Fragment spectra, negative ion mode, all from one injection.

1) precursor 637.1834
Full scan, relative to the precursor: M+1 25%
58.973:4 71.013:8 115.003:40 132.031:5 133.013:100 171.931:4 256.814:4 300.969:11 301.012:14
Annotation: C22H37O21-; most likely C21H36O19 as [M+HCOO]-. No structure assigned. Another ion of the same compound would help confirm this. (p = 0.77). Retention time: 1.4 min. Energy setting: 40.
Assigned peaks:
m/z 71.013 C3H3O2-
m/z 115.003 C4H3O4-
m/z 133.013 C4H5O5-

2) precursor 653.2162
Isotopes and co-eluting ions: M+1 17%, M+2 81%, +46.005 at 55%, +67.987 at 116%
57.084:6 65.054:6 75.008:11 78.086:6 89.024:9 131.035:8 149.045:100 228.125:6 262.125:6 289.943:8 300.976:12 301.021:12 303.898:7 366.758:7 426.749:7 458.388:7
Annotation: Not annotated. Retention time: 1.4 min. Energy setting: 40.

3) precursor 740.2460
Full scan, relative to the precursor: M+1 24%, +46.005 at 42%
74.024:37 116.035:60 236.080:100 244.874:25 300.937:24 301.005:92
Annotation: Unknown. Retention time: 1.4 min. Energy setting: 40.

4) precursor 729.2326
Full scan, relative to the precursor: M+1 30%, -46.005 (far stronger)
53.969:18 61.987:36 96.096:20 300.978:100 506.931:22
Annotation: Ranked ion formulas (unconfirmed): C26H41N4O20-, score 0.18. Retention time: 1.4 min. Energy setting: 40.

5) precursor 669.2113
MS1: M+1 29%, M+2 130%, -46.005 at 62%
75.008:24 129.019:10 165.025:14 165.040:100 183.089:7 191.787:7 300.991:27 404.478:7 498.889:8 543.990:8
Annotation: Unassigned. Retention time: 1.4 min. Energy setting: 40.

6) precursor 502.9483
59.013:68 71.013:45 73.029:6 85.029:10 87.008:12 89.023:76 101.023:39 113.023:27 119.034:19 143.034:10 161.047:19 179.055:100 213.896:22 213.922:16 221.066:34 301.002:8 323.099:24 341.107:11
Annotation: Unassigned. The spectrum may be mixed. Retention time: 1.4 min. Energy setting: 40.

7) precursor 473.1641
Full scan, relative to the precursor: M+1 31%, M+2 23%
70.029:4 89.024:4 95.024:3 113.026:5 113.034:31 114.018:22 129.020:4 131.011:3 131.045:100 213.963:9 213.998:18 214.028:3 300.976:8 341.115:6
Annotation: Not annotated. Retention time: 1.5 min. Energy setting: 40.

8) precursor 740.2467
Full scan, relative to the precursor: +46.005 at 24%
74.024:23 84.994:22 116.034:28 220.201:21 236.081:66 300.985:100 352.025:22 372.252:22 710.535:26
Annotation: No confident match or formula. Retention time: 1.5 min. Energy setting: 40.

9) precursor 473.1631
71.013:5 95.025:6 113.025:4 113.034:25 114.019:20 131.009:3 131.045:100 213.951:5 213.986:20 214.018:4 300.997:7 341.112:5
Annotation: No confident match or formula. Retention time: 1.5 min. Energy setting: 40.

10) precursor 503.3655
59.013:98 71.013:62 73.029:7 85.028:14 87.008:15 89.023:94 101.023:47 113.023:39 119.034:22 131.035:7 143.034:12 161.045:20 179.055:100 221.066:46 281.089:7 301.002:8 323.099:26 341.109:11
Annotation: No annotation. The spectrum may be mixed. Retention time: 1.5 min. Energy setting: 40.

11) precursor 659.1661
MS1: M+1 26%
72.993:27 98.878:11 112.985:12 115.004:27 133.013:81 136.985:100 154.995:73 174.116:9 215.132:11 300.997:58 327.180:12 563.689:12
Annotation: No confident match or formula. Retention time: 1.5 min. Energy setting: 40.

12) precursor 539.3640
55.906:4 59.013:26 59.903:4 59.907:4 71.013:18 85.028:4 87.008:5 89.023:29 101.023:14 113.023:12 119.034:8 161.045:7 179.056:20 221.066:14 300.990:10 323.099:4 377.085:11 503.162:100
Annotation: Unassigned. The spectrum may be mixed. Retention time: 1.5 min. Energy setting: 40.

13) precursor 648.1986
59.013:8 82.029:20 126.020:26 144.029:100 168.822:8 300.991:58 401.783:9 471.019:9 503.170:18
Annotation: No annotation. Retention time: 1.5 min. Energy setting: 40.

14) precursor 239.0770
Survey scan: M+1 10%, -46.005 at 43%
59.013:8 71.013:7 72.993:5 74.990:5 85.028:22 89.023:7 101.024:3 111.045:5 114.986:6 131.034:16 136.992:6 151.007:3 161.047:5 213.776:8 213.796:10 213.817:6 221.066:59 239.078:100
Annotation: Mass differences fit C6H12O6 to 59.013. Retention time: 1.5 min. Energy setting: 40.

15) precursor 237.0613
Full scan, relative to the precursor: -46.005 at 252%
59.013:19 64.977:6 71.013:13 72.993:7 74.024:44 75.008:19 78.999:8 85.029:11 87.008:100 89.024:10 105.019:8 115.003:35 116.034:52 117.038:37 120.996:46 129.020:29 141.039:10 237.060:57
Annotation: Tentative composition C8H13O8-. Retention time: 1.5 min. Energy setting: 40.

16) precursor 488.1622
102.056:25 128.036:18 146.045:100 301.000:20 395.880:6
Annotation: Tentative composition C17H30NO15-. Another ion of the same compound would help confirm this. (p = 0.67). Retention time: 1.5 min. Energy setting: 40.
Assigned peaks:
m/z 102.056 C4H8NO2-
m/z 146.045 C5H8NO4-

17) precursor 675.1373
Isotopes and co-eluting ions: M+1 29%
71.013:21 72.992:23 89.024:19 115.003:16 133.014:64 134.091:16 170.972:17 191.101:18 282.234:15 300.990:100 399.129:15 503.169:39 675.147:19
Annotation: No confident match or formula. Retention time: 1.5 min. Energy setting: 40.

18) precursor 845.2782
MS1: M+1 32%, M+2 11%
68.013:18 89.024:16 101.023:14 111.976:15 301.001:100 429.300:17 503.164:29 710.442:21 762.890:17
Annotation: Not annotated. Retention time: 1.6 min. Energy setting: 40.

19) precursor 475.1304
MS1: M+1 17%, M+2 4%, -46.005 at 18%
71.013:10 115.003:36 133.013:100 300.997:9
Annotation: Tentative composition C16H27O16-. (p = 0.51). Retention time: 1.6 min. Energy setting: 40.
Assigned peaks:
m/z 71.013 C3H3O2-
m/z 115.003 C4H3O4-
m/z 133.013 C4H5O5-

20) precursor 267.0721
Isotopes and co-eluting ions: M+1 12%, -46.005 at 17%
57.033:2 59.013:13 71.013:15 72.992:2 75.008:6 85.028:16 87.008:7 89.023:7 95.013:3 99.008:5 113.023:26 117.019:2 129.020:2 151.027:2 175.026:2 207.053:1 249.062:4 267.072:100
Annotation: Mass differences fit C6H12O6 to 87.008. Retention time: 1.6 min. Energy setting: 40.

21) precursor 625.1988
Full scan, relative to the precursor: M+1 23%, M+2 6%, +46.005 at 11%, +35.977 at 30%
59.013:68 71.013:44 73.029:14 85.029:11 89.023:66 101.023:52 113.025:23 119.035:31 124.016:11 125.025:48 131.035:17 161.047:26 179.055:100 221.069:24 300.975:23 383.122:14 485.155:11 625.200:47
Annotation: Tentative composition C25H37O18-. This scan alone may not settle the call. (p = 0.74). Retention time: 1.6 min. Energy setting: 40.
Assigned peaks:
m/z 59.013 C2H3O2-
m/z 71.013 C3H3O2-
m/z 73.029 C3H5O2-
m/z 85.029 C4H5O2-
m/z 89.023 C3H5O3-
m/z 101.023 C4H5O3-
m/z 113.025 C5H5O3-
m/z 119.035 C4H7O4-
m/z 124.016 C6H4O3-•
m/z 131.035 C5H7O4-
m/z 179.055 C6H11O6-
m/z 625.200 C25H37O18- (precursor)
Possible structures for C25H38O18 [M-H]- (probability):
COc1cc(O)ccc1OC1OC(COC2OC(COC3OC(CO)C(O)C(O)C3O)C(O)C(O)C2O)C(O)C(O)C1O (0.09)
COc1cc(OC2OC(COC3OC(COC4OC(CO)C(O)C(O)C4O)C(O)C(O)C3O)C(O)C(O)C2O)ccc1O (0.06)
not listed (0.85)

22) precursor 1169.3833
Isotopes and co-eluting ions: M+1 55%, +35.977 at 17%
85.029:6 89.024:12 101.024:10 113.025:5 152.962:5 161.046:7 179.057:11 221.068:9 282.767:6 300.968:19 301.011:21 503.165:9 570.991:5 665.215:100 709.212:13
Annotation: No confident match or formula. Retention time: 1.6 min. Energy setting: 40.

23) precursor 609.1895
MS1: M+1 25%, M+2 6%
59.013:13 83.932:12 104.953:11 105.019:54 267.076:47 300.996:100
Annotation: Ranked ion formulas (unconfirmed): C22H33N4O16-, score 0.35. Retention time: 1.6 min. Energy setting: 40.

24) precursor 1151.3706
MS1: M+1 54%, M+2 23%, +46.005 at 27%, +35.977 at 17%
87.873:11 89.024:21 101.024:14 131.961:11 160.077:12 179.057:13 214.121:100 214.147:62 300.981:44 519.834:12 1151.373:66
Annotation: Unassigned. Retention time: 1.6 min. Energy setting: 40.

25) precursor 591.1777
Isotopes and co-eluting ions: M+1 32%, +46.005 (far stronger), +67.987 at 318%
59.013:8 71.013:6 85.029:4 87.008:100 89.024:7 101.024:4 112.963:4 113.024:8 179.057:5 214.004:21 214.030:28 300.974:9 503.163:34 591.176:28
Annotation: Not annotated. Retention time: 1.6 min. Energy setting: 40.

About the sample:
Organism or sample type: Triticum aestivum
Instrument: Thermo Q Exactive HF-X Orbitrap
Study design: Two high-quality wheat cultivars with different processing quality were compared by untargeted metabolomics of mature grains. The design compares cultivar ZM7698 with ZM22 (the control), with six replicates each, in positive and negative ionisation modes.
This injection: strain: Zhoumai 22; material: grain; method: negative polarity, C18; extract: 80% methanol; cultivar: ZM22
Dataset: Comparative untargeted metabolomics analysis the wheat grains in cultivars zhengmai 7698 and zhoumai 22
